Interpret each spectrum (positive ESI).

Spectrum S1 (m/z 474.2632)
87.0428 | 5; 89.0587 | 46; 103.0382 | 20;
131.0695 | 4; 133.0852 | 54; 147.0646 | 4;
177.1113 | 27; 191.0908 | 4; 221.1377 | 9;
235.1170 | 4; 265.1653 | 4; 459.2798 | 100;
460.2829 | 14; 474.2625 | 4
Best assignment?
Fragments with one fitting formula: 103.0382 C4H7O3+, 89.0587 C4H9O2+. No confident formula. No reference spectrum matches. It comes off at 173 s.

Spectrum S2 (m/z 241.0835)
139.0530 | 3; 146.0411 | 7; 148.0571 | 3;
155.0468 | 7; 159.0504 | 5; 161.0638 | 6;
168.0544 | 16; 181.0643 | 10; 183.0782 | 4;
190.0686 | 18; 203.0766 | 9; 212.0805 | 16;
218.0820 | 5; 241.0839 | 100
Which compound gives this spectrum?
Ion formula probably C13H14NaO3+. This ion alone may not settle the call. Confidence 0.84. It comes off at 171 s.

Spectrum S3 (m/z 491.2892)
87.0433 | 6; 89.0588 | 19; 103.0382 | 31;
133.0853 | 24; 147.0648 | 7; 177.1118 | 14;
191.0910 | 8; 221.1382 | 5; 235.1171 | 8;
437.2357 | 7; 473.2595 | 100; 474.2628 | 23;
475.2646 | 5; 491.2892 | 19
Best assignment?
Ion formula probably C28H44O5P+. The call may need more than this one scan. It comes off at 173 s.

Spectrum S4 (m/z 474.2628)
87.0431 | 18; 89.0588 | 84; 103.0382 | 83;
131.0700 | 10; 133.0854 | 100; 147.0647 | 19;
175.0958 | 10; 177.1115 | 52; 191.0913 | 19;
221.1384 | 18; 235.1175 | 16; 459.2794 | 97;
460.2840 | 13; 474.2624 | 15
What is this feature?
Fragments with one fitting formula: 103.0382 C4H7O3+, 89.0588 C4H9O2+, 87.0431 C4H7O2+. No confident formula. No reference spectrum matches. It comes off at 173 s.

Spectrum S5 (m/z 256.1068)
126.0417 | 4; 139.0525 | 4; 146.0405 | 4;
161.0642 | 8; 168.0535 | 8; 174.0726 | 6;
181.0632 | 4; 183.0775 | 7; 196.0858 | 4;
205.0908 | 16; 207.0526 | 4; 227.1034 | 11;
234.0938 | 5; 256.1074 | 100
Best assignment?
Mass differences fit C2H4O2 to 196.0858. No confident formula. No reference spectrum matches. It comes off at 174 s.

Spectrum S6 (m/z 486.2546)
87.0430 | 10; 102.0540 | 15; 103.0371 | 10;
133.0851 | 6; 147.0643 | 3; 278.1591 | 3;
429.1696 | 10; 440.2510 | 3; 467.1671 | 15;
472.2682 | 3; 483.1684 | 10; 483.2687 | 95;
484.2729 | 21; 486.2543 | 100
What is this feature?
Ion formula probably C21H36N5O8+. The call may need more than this one scan. Some main peaks are unassigned, so the spectrum may be mixed. It comes off at 171 s.

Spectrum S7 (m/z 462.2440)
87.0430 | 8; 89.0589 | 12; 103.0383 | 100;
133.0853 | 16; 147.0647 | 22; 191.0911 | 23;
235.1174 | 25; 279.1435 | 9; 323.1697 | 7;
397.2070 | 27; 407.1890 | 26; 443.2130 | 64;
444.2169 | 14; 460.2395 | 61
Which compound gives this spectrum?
Fragments with one fitting formula: 103.0383 C4H7O3+, 89.0589 C4H9O2+, 87.0430 C4H7O2+. No confident formula. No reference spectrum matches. It comes off at 171 s.

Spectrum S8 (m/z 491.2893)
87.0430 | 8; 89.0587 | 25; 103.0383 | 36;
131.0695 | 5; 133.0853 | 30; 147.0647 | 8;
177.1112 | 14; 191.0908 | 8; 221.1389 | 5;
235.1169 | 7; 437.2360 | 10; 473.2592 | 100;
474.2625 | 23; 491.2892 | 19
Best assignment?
Ion formula probably C28H44O5P+. The call may need more than this one scan. It comes off at 173 s.

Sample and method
Sample origin: Homo sapiens
Instrument: maXis
Study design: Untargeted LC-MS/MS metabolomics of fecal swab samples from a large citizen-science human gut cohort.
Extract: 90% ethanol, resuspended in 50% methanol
Material: feces
Project: AmericanGut3K dataset
MassIVE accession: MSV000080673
